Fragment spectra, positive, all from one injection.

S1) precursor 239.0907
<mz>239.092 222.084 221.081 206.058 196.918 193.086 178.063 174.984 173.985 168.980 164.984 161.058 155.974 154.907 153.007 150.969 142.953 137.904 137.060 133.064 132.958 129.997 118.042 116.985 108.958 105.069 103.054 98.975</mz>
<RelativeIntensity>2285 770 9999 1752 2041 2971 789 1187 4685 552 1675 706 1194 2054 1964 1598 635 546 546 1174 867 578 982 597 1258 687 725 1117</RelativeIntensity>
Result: Likely formula C12H14O5 ([M+H]+, ion C12H15O5+). Much of the strong signal is not assigned to this ion. Retention 1.5 min.

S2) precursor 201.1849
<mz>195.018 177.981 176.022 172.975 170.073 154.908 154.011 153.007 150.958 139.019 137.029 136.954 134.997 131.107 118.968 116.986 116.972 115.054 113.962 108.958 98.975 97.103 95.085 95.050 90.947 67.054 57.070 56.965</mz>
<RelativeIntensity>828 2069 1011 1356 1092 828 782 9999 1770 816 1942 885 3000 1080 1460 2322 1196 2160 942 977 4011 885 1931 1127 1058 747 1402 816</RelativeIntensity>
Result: Small ions: 131.107 C7H15O2+, 57.070 C4H9+. Retention 1.5 min.

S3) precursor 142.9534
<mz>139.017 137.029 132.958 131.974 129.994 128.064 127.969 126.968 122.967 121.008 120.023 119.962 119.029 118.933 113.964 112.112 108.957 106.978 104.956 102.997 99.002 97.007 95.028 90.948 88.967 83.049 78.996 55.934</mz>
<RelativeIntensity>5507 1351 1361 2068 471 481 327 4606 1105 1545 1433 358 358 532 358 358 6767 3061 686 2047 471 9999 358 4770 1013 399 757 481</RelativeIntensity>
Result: Likely iron adduct ion: FeC2H3N2O2+. Retention 1.5 min.

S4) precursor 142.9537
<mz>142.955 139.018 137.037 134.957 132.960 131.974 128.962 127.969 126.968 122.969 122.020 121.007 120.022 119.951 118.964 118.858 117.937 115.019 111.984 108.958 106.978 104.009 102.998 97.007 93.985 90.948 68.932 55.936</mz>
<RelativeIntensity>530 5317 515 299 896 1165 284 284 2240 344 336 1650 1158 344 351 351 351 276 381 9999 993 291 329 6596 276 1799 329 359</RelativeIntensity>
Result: Likely iron adduct ion: FeC2H3N2O2+. Retention 1.5 min.

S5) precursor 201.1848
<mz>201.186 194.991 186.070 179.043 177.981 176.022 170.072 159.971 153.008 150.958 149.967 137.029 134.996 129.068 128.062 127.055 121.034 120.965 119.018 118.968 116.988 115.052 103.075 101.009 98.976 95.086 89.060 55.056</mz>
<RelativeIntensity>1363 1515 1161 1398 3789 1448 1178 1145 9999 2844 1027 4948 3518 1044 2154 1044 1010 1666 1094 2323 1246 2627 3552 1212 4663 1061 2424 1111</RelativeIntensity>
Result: Small ions: 103.075 C5H11O2+, 89.060 C4H9O2+. Possible markers: 89.060 (polyethylene glycol unit). Retention 1.6 min.

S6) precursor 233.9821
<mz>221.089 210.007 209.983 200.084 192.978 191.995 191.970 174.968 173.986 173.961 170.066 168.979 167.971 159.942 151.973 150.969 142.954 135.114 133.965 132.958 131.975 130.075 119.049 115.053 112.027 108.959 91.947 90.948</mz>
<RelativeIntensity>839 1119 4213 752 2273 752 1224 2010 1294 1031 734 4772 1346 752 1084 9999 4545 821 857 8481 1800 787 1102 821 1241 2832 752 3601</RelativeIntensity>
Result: Likely inorganic or metal-containing ion. Retention 1.5 min.

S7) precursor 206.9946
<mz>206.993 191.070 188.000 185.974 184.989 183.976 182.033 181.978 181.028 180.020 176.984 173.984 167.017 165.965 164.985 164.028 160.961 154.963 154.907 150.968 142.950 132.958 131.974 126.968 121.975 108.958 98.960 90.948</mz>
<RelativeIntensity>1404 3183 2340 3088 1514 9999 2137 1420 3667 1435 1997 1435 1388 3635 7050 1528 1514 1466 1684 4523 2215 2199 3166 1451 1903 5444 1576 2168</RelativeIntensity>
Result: Likely inorganic or metal-containing ion. Retention 1.5 min.

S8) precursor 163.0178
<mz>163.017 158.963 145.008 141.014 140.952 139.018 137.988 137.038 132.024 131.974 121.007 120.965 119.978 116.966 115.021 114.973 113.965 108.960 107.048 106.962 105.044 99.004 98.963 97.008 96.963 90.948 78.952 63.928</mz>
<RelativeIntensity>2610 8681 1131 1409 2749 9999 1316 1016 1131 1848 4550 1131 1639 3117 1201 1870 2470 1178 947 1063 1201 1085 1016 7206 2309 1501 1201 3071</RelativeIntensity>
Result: Precursor loses H2O to 145.008, C2H2O to 121.007. Retention 1.5 min.

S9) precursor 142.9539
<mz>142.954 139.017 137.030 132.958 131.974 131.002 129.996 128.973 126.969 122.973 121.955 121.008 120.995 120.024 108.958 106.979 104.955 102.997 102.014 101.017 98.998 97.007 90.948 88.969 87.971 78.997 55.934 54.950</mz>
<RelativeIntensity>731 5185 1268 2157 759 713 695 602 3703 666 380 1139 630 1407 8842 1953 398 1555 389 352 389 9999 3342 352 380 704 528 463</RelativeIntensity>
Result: Likely iron adduct ion: FeC2H3N2O2+. Retention 1.5 min.

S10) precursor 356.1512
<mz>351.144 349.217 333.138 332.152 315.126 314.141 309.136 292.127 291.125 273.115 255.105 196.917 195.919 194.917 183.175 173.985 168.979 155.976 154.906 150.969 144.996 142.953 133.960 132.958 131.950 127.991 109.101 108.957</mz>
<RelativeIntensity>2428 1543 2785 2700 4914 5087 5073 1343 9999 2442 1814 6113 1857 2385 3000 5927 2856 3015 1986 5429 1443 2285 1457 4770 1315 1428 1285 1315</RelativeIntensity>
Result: Likely iron adduct ion: FeC16H30NO4+. Retention 1.5 min.

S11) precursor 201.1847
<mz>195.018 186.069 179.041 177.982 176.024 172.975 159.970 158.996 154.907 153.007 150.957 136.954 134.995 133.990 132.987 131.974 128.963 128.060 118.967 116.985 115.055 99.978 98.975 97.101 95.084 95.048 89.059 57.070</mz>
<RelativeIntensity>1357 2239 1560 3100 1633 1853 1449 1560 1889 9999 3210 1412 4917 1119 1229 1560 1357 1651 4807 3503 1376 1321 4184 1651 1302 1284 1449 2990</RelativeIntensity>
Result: Best ion formula, uncertain: C12H25O2+. The call may need more than this one scan. Much of the strong signal is not assigned to this ion. Retention 1.5 min.

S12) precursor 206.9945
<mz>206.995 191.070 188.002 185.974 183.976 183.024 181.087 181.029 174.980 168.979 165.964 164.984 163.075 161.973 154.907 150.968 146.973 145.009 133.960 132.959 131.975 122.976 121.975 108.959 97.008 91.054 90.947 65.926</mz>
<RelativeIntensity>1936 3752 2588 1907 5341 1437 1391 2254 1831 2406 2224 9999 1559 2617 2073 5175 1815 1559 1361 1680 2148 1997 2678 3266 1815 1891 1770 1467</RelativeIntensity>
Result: Likely inorganic or metal-containing ion. Retention 1.5 min.

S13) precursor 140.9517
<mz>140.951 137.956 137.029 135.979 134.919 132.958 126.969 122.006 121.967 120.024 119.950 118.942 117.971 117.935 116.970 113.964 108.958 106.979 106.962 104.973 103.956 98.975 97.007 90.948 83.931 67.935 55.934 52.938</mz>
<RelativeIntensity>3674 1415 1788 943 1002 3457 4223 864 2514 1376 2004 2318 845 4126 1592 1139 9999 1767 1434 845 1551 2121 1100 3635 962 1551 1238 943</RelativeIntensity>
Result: Likely inorganic or metal-containing ion. Retention 1.6 min.

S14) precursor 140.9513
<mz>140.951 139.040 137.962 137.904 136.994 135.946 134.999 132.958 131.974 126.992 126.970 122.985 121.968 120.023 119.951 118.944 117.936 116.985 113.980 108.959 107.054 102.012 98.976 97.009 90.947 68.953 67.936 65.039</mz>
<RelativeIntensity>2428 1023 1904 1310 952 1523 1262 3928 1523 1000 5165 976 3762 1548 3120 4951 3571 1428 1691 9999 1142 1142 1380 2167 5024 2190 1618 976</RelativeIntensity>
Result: Likely inorganic or metal-containing ion. Retention 1.5 min.

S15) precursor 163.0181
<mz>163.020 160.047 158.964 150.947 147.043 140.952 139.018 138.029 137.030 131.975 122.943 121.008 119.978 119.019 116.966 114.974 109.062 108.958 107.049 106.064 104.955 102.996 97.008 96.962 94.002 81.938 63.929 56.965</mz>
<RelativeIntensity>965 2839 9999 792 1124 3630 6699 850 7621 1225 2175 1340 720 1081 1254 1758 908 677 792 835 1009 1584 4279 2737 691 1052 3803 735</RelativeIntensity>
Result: Precursor loses C2H2O to 121.008. Retention 1.6 min.

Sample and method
Source: Stereospermum acuminatissimum
Study design: Dereplication of iridoid-type compounds in an extract of Stereospermum acuminatissimum using GNPS molecular networking.
Study: extraction of irridoids from stereospermum genus.
